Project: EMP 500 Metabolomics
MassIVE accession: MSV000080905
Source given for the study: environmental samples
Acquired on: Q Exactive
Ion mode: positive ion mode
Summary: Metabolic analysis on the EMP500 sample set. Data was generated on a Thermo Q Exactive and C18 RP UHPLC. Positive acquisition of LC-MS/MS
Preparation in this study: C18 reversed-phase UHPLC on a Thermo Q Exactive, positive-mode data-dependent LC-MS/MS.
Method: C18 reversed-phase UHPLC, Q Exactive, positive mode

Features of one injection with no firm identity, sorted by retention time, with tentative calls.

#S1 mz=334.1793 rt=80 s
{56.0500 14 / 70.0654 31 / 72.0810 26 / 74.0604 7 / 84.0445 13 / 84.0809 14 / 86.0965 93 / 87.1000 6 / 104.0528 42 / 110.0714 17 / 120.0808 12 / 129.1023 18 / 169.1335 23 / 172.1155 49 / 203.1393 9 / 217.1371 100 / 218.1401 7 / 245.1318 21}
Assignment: Tentatively Met-Leu-Ala, CSCCC(N)C(=O)NC(CC(C)C)C(=O)NC(C)C(=O)O or a related isomer (C14H27N3O4S, [M+H]+). Estimated probability 0.51.
Candidates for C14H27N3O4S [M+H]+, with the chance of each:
Met-Leu-Ala, CSCCC(N)C(=O)NC(CC(C)C)C(=O)NC(C)C(=O)O: 0.13
Met-Ile-Ala, CCC(C)C(NC(=O)C(N)CCSC)C(=O)NC(C)C(=O)O: 0.09
other: 0.78
Fragment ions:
m/z 56.0500 C3H6N+
m/z 70.0654 C4H8N+
m/z 72.0810 C4H10N+
m/z 74.0604 C3H8NO+
m/z 84.0445 C4H6NO+
m/z 84.0809 C5H10N+
m/z 86.0965 C5H12N+
m/z 104.0528 C4H10NS+
m/z 110.0714 C5H8N3+
m/z 120.0808 C8H10N+
m/z 129.1023 C6H13N2O+
m/z 169.1335 C9H17N2O+ (C5H11NO3S lost)
m/z 172.1155 C9H18NS+ (C5H10N2O4 lost)
m/z 203.1393 C9H19N2O3+ (C5H9NOS lost)
m/z 217.1371 C10H21N2OS+ (C4H7NO3 lost)
m/z 245.1318 C11H21N2O2S+ (C3H7NO2 lost)

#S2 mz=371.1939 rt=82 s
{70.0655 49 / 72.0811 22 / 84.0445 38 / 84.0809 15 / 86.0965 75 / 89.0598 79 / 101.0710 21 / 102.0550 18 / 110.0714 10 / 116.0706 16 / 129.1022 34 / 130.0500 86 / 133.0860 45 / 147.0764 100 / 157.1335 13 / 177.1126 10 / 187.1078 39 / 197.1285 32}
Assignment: C16H27N4O6+; most likely C16H26N4O6 as [M+H]+. No structure assigned. Estimated probability 0.81.
Candidates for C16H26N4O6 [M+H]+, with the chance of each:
CC(C)CC(NC(=O)C1CCC(=O)N1)C(=O)NC(CCC(N)=O)C(=O)O (in silico): 0.06
CCC(C)C(NC(=O)C1CCC(=O)N1)C(=O)NC(CCC(N)=O)C(=O)O (in silico): 0.05
other: 0.89
Fragment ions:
m/z 70.0655 C4H8N+
m/z 72.0811 C4H10N+
m/z 84.0445 C4H6NO+
m/z 84.0809 C5H10N+
m/z 86.0965 C5H12N+
m/z 89.0598 C4H9O2+
m/z 101.0710 C4H9N2O+
m/z 102.0550 C4H8NO2+
m/z 110.0714 C5H8N3+
m/z 116.0706 C5H10NO2+
m/z 129.1022 C6H13N2O+
m/z 130.0500 C5H8NO3+
m/z 133.0860 C6H13O3+
m/z 147.0764 C5H11N2O3+
m/z 157.1335 C8H17N2O+
m/z 187.1078 C8H15N2O3+ (C8H12N2O3 lost)
m/z 197.1285 C10H17N2O2+ (C6H10N2O4 lost)

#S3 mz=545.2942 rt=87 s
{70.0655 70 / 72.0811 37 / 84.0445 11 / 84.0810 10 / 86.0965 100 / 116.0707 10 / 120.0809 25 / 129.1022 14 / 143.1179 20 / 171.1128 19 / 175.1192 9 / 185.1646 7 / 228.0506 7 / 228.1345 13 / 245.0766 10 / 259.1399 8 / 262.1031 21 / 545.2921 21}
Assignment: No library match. Formula: undetermined. Fragments with one fitting formula: 171.1128 C8H15N2O2+, 143.1179 C7H15N2O+, 129.1022 C6H13N2O+, 120.0809 C8H10N+, 116.0707 C5H10NO2+, 86.0965 C5H12N+, 84.0810 C5H10N+, 84.0445 C4H6NO+, 72.0811 C4H10N+, 70.0655 C4H8N+. Possible markers: 120.0809 (phenylalanine immonium), 86.0965 (leucine or isoleucine immonium), 70.0655 (proline immonium).

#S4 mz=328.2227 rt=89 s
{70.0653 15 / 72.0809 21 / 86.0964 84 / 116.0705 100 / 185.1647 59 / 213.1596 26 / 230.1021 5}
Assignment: Tentatively Leu-Val-Pro, CC(C)CC(N)C(=O)NC(C(=O)N1CCCC1C(=O)O)C(C)C or a related isomer (C16H29N3O4, [M+H]+). Class: Carboxylic acids and derivatives. Estimated probability 0.52.
Candidates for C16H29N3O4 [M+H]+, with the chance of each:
Ile-Val-Pro, CCC(C)C(N)C(=O)NC(C(=O)N1CCCC1C(=O)O)C(C)C: 0.10
Val-Ile-Pro, CCC(C)C(NC(=O)C(N)C(C)C)C(=O)N1CCCC1C(=O)O: 0.08
Leu-Val-Pro, CC(C)CC(N)C(=O)NC(C(=O)N1CCCC1C(=O)O)C(C)C: 0.06
Val-Leu-Pro, CC(C)CC(NC(=O)C(N)C(C)C)C(=O)N1CCCC1C(=O)O: 0.04
other: 0.72
Fragment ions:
m/z 70.0653 C4H8N+
m/z 72.0809 C4H10N+
m/z 86.0964 C5H12N+
m/z 116.0705 C5H10NO2+
m/z 185.1647 C10H21N2O+ (C6H9NO3 lost)
m/z 213.1596 C11H21N2O2+ (C5H9NO2 lost)

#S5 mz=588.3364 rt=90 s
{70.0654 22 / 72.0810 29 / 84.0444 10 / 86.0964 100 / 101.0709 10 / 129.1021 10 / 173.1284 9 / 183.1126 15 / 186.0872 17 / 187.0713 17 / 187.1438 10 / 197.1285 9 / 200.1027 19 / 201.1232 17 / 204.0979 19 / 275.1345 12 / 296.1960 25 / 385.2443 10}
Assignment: Ion formula probably C25H46N7O9+. Estimated probability 0.59.
Fragment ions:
m/z 70.0654 C4H8N+
m/z 72.0810 C4H10N+
m/z 84.0444 C4H6NO+
m/z 86.0964 C5H12N+
m/z 101.0709 C4H9N2O+
m/z 129.1021 C6H13N2O+
m/z 173.1284 C8H17N2O2+
m/z 183.1126 C9H15N2O2+
m/z 186.0872 C7H12N3O3+
m/z 187.0713 C7H11N2O4+
m/z 187.1438 C9H19N2O2+
m/z 197.1285 C10H17N2O2+
m/z 200.1027 C8H14N3O3+
m/z 201.1232 C9H17N2O3+
m/z 204.0979 C7H14N3O4+
m/z 275.1345 C10H19N4O5+
m/z 296.1960 C15H26N3O3+

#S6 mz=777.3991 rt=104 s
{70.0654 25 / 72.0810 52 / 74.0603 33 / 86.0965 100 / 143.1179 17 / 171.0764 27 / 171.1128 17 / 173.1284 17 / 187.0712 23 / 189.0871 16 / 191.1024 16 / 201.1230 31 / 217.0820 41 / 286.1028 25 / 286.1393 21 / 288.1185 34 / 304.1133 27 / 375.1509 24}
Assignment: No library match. Formula: undetermined. Fragments with one fitting formula: 173.1284 C8H17N2O2+, 171.1128 C8H15N2O2+, 171.0764 C7H11N2O3+, 143.1179 C7H15N2O+, 86.0965 C5H12N+, 74.0603 C3H8NO+, 72.0810 C4H10N+, 70.0654 C4H8N+. Possible markers: 86.0965 (leucine or isoleucine immonium), 70.0654 (proline immonium).

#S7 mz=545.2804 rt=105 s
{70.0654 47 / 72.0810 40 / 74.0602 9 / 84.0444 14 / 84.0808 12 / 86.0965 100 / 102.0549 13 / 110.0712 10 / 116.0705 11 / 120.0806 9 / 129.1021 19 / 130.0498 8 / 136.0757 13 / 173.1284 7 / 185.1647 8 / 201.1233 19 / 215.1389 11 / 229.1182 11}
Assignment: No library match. Candidate ion formulas, none certain: C24H41N4O10+, score 0.30. Fragments with one fitting formula: 173.1284 C8H17N2O2+, 136.0757 C8H10NO+, 130.0498 C5H8NO3+, 129.1021 C6H13N2O+, 120.0806 C8H10N+, 116.0705 C5H10NO2+, 110.0712 C5H8N3+, 102.0549 C4H8NO2+, 86.0965 C5H12N+, 84.0808 C5H10N+, 84.0444 C4H6NO+, 74.0602 C3H8NO+, 72.0810 C4H10N+, 70.0654 C4H8N+. Possible markers: 86.0965 (leucine or isoleucine immonium), 70.0654 (proline immonium).

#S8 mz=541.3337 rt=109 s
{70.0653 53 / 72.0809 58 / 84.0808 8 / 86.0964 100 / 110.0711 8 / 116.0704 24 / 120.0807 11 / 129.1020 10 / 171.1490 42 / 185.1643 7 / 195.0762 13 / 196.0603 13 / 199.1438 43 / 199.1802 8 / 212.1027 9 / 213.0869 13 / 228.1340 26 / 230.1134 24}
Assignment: Ion formula probably C25H45N6O7+. Estimated probability 0.59.
Fragment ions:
m/z 70.0653 C4H8N+
m/z 72.0809 C4H10N+
m/z 84.0808 C5H10N+
m/z 86.0964 C5H12N+
m/z 110.0711 C5H8N3+
m/z 116.0704 C5H10NO2+
m/z 120.0807 C8H10N+
m/z 129.1020 C6H13N2O+
m/z 171.1490 C9H19N2O+
m/z 185.1643 C10H21N2O+
m/z 195.0762 C9H11N2O3+
m/z 196.0603 C9H10NO4+
m/z 199.1438 C10H19N2O2+
m/z 199.1802 C11H23N2O+
m/z 212.1027 C9H14N3O3+
m/z 213.0869 C9H13N2O4+
m/z 228.1340 C10H18N3O3+
m/z 230.1134 C9H16N3O4+

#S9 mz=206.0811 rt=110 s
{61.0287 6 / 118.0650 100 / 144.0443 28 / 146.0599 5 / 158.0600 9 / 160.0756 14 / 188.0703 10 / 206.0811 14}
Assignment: [M+H]+ of C11H11NO3; best candidate, uncertain: 1-(3-indolyl)-2R,3-dihydroxypropan-1-one, O=C(c1c[nH]c2ccccc12)C(O)CO. Class: Indoles and derivatives. Estimated probability 0.70.
Candidates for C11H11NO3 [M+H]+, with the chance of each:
1-(3-indolyl)-2R,3-dihydroxypropan-1-one, O=C(c1c[nH]c2ccccc12)C(O)CO: 0.70
other: 0.30
Fragment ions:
m/z 61.0287 C2H5O2+ (C9H7NO lost)
m/z 118.0650 C8H8N+ (C3H4O3 lost)
m/z 144.0443 C9H6NO+ (C2H6O2 lost)
m/z 146.0599 C9H8NO+ (C2H4O2 lost)
m/z 158.0600 C10H8NO+ (CH4O2 lost)
m/z 160.0756 C10H10NO+ (CH2O2 lost)
m/z 188.0703 C11H10NO2+ (H2O lost)
m/z 206.0811 C11H12NO3+ precursor

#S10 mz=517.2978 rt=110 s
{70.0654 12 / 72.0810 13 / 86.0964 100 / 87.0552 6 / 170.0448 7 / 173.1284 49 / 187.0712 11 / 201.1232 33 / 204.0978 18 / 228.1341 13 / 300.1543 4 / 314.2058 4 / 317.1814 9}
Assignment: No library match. Candidate ion formulas, none certain: C22H41N6O8+, score 0.08. Fragments with one fitting formula: 173.1284 C8H17N2O2+, 170.0448 C7H8NO4+, 87.0552 C3H7N2O+, 86.0964 C5H12N+, 72.0810 C4H10N+, 70.0654 C4H8N+. Possible markers: 86.0964 (leucine or isoleucine immonium).

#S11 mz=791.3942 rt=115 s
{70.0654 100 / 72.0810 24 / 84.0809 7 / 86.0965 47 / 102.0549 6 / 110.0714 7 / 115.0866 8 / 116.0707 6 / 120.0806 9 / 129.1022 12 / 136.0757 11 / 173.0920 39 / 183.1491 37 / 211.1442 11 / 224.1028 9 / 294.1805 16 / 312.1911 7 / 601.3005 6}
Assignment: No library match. Formula: undetermined. Fragments with one fitting formula: 173.0920 C7H13N2O3+, 136.0757 C8H10NO+, 129.1022 C6H13N2O+, 120.0806 C8H10N+, 116.0707 C5H10NO2+, 115.0866 C5H11N2O+, 110.0714 C5H8N3+, 102.0549 C4H8NO2+, 86.0965 C5H12N+, 84.0809 C5H10N+, 72.0810 C4H10N+, 70.0654 C4H8N+. Possible markers: 86.0965 (leucine or isoleucine immonium), 70.0654 (proline immonium).

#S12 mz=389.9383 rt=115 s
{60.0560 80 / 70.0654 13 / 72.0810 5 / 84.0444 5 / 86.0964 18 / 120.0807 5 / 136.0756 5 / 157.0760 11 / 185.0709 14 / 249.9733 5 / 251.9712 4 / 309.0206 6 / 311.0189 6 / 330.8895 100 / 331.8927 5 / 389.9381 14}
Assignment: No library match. Candidate ion formulas, none certain: C11H9BrN3O6S+, score 0.09. Fragments with one fitting formula: 157.0760 C10H9N2+, 86.0964 C5H12N+, 72.0810 C4H10N+, 70.0654 C4H8N+. Possible markers: 86.0964 (leucine or isoleucine immonium).

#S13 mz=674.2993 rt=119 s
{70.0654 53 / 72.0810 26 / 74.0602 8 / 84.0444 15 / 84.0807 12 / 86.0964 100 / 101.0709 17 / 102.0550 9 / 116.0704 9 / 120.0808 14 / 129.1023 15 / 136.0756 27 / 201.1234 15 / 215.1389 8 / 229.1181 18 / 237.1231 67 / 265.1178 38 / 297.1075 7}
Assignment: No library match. Formula: undetermined. Fragments with one fitting formula: 136.0756 C8H10NO+, 129.1023 C6H13N2O+, 120.0808 C8H10N+, 116.0704 C5H10NO2+, 102.0550 C4H8NO2+, 101.0709 C4H9N2O+, 86.0964 C5H12N+, 84.0807 C5H10N+, 84.0444 C4H6NO+, 74.0602 C3H8NO+, 72.0810 C4H10N+, 70.0654 C4H8N+. Possible markers: 136.0756 (tyrosine immonium), 86.0964 (leucine or isoleucine immonium), 70.0654 (proline immonium).

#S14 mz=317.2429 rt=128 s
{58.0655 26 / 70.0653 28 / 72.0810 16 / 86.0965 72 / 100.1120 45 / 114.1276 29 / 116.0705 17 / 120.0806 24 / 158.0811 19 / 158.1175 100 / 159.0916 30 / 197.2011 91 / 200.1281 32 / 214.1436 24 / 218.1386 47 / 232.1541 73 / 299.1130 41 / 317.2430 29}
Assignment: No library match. Candidate ion formulas, none certain: C16H33N2O4+, score 0.59. The first would be C16H32N2O4 as [M+H]+. If C16H33N2O4+: peaks explained: 232.1541 C11H22NO4+, 218.1386 C10H20NO4+, 214.1436 C11H20NO3+, 200.1281 C10H18NO3+, 197.2011 C12H25N2+, 159.0916 C10H11N2+, 158.1175 C8H16NO2+, 158.0811 C7H12NO3+, 120.0806 C8H10N+, 116.0705 C5H10NO2+, 114.1276 C7H16N+, 100.1120 C6H14N+, 86.0965 C5H12N+, 72.0810 C4H10N+, 70.0653 C4H8N+, 58.0655 C3H8N+.

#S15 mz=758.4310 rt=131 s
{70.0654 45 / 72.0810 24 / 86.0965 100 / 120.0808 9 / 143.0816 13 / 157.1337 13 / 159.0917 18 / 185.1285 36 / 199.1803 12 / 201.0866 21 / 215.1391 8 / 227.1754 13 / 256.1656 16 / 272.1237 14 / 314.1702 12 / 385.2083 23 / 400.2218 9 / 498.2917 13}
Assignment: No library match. Formula: undetermined. Fragments with one fitting formula: 159.0917 C10H11N2+, 157.1337 C8H17N2O+, 143.0816 C6H11N2O2+, 120.0808 C8H10N+, 86.0965 C5H12N+, 72.0810 C4H10N+, 70.0654 C4H8N+. Possible markers: 159.0917 (tryptophan immonium), 86.0965 (leucine or isoleucine immonium), 70.0654 (proline immonium).

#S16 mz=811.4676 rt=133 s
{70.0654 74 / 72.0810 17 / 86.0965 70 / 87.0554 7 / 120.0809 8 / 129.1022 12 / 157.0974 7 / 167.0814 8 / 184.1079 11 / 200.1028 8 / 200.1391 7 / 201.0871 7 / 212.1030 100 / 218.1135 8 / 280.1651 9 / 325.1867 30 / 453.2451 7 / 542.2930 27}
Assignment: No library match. Formula: undetermined. Fragments with one fitting formula: 167.0814 C8H11N2O2+, 157.0974 C7H13N2O2+, 129.1022 C6H13N2O+, 120.0809 C8H10N+, 87.0554 C3H7N2O+, 86.0965 C5H12N+, 72.0810 C4H10N+, 70.0654 C4H8N+. Possible markers: 86.0965 (leucine or isoleucine immonium), 70.0654 (proline immonium).

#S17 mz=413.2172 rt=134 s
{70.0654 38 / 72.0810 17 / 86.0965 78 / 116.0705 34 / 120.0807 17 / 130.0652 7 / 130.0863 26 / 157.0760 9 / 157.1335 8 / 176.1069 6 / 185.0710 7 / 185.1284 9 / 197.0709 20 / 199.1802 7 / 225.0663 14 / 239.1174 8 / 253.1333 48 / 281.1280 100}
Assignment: Ion formula probably C22H29N4O4+. Estimated probability 0.63.
Fragment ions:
m/z 70.0654 C4H8N+
m/z 72.0810 C4H10N+
m/z 86.0965 C5H12N+
m/z 116.0705 C5H10NO2+
m/z 120.0807 C8H10N+
m/z 130.0652 C9H8N+
m/z 130.0863 C6H12NO2+
m/z 157.0760 C10H9N2+
m/z 157.1335 C8H17N2O+
m/z 176.1069 C11H14NO+
m/z 185.0710 C11H9N2O+
m/z 185.1284 C9H17N2O2+
m/z 197.0709 C12H9N2O+
m/z 199.1802 C11H23N2O+
m/z 225.0663 C13H9N2O2+ (C9H20N2O2 lost)
m/z 239.1174 C15H15N2O+ (C7H14N2O3 lost)
m/z 253.1333 C16H17N2O+ (C6H12N2O3 lost)
m/z 281.1280 C17H17N2O2+ (C5H12N2O2 lost)

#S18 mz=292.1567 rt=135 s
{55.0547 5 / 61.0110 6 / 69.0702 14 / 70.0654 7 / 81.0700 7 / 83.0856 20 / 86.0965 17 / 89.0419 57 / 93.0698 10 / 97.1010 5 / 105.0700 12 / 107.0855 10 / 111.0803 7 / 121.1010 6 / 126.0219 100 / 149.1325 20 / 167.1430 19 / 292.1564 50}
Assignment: A weak lead: FA 11:1 amide of taurine, C13H25NO4S, [M+H]+. Estimated probability 0.76.
Fragment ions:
m/z 55.0547 C4H7+
m/z 61.0110 C2H5S+
m/z 69.0702 C5H9+
m/z 70.0654 C4H8N+
m/z 81.0700 C6H9+
m/z 83.0856 C6H11+
m/z 86.0965 C5H12N+
m/z 89.0419 C4H9S+
m/z 93.0698 C7H9+ (C6H17NO4S lost)
m/z 97.1010 C7H13+ (C6H13NO4S lost)
m/z 105.0700 C8H9+ (C5H17NO4S lost)
m/z 107.0855 C8H11+ (C5H15NO4S lost)
m/z 111.0803 C7H11O+ (C6H15NO3S lost)
m/z 121.1010 C9H13+ (C4H13NO4S lost)
m/z 126.0219 C2H8NO3S+ (C11H18O lost)
m/z 149.1325 C11H17+ (C2H9NO4S lost)
m/z 167.1430 C11H19O+ (C2H7NO3S lost)
m/z 292.1564 C13H26NO4S+ precursor

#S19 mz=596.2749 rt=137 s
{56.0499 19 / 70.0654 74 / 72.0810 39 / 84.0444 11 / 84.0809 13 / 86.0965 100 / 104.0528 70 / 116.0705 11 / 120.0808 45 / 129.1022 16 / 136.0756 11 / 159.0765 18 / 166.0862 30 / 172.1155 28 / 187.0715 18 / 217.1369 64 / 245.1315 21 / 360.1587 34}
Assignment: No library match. Formula: undetermined. Fragments with one fitting formula: 159.0765 C6H11N2O3+, 136.0756 C8H10NO+, 129.1022 C6H13N2O+, 120.0808 C8H10N+, 116.0705 C5H10NO2+, 86.0965 C5H12N+, 84.0809 C5H10N+, 84.0444 C4H6NO+, 72.0810 C4H10N+, 70.0654 C4H8N+, 56.0499 C3H6N+. Possible markers: 120.0808 (phenylalanine immonium), 86.0965 (leucine or isoleucine immonium), 70.0654 (proline immonium).

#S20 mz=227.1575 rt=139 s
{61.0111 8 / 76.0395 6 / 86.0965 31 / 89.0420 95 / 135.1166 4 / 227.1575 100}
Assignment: C12H23N2S+; most likely C12H22N2S as [M+H]+. No structure assigned. Estimated probability 0.70.
Fragment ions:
m/z 61.0111 C2H5S+ (C10H18N2 lost)
m/z 86.0965 C5H12N+ (C7H11NS lost)
m/z 89.0420 C4H9S+ (C8H14N2 lost)
m/z 135.1166 C10H15+ (C2H8N2S lost)
m/z 227.1575 C12H23N2S+ precursor

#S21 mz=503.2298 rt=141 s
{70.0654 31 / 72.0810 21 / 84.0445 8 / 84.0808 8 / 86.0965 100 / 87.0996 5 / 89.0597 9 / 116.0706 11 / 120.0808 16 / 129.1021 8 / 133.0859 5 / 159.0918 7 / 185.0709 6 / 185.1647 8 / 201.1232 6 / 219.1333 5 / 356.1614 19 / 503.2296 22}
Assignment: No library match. Formula: undetermined. Fragments with one fitting formula: 159.0918 C10H11N2+, 133.0859 C6H13O3+, 129.1021 C6H13N2O+, 120.0808 C8H10N+, 116.0706 C5H10NO2+, 89.0597 C4H9O2+, 86.0965 C5H12N+, 84.0808 C5H10N+, 84.0445 C4H6NO+, 72.0810 C4H10N+, 70.0654 C4H8N+. Possible markers: 120.0808 (phenylalanine immonium), 86.0965 (leucine or isoleucine immonium), 70.0654 (proline immonium).

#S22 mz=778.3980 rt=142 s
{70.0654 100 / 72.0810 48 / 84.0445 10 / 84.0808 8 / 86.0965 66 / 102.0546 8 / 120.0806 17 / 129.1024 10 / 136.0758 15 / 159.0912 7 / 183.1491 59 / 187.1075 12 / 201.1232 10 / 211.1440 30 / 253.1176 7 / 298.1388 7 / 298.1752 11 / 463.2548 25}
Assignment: Ion formula probably C36H56N7O12+. Estimated probability 0.66.
Fragment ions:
m/z 70.0654 C4H8N+
m/z 72.0810 C4H10N+
m/z 84.0445 C4H6NO+
m/z 84.0808 C5H10N+
m/z 86.0965 C5H12N+
m/z 102.0546 C4H8NO2+
m/z 120.0806 C8H10N+
m/z 129.1024 C6H13N2O+
m/z 136.0758 C8H10NO+
m/z 159.0912 C10H11N2+
m/z 183.1491 C10H19N2O+
m/z 187.1075 C8H15N2O3+
m/z 201.1232 C9H17N2O3+
m/z 211.1440 C11H19N2O2+
m/z 253.1176 C12H17N2O4+
m/z 298.1388 C13H20N3O5+
m/z 298.1752 C14H24N3O4+

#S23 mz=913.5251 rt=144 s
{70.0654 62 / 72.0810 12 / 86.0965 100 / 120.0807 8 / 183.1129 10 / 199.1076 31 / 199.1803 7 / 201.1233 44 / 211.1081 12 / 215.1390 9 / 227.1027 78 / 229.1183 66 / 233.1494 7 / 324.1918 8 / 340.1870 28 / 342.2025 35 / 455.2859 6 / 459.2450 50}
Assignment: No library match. Formula: undetermined. Fragments with one fitting formula: 120.0807 C8H10N+, 86.0965 C5H12N+, 72.0810 C4H10N+, 70.0654 C4H8N+. Possible markers: 86.0965 (leucine or isoleucine immonium), 70.0654 (proline immonium).

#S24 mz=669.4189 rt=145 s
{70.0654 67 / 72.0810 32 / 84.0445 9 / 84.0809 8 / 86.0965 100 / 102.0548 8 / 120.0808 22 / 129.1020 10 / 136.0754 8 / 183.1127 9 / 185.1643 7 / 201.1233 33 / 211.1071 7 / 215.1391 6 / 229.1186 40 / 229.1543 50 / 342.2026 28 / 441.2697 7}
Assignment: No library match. Formula: undetermined. Fragments with one fitting formula: 136.0754 C8H10NO+, 129.1020 C6H13N2O+, 120.0808 C8H10N+, 102.0548 C4H8NO2+, 86.0965 C5H12N+, 84.0809 C5H10N+, 84.0445 C4H6NO+, 72.0810 C4H10N+, 70.0654 C4H8N+. Possible markers: 120.0808 (phenylalanine immonium), 86.0965 (leucine or isoleucine immonium), 70.0654 (proline immonium).

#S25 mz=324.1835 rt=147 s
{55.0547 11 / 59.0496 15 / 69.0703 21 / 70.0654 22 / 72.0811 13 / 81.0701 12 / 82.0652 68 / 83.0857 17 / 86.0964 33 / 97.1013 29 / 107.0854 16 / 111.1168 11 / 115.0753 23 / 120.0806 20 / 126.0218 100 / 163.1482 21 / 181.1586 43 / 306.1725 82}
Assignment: C14H30NO5S+; most likely C14H29NO5S as [M+H]+. No structure assigned. Class: Fatty Acyls. Estimated probability 0.82.
Candidates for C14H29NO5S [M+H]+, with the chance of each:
CCCCCCCCCC(O)CC(=O)NCCS(=O)(=O)O (in silico): 0.11
other: 0.89
Fragment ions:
m/z 55.0547 C4H7+
m/z 59.0496 C3H7O+
m/z 69.0703 C5H9+
m/z 70.0654 C4H8N+
m/z 72.0811 C4H10N+
m/z 81.0701 C6H9+
m/z 82.0652 C5H8N+
m/z 83.0857 C6H11+
m/z 86.0964 C5H12N+
m/z 97.1013 C7H13+
m/z 107.0854 C8H11+
m/z 111.1168 C8H15+
m/z 115.0753 C6H11O2+
m/z 120.0806 C8H10N+
m/z 126.0218 C2H8NO3S+ (C12H22O2 lost)
m/z 163.1482 C12H19+ (C2H11NO5S lost)
m/z 181.1586 C12H21O+ (C2H9NO4S lost)
m/z 306.1725 C14H28NO4S+ (H2O lost)
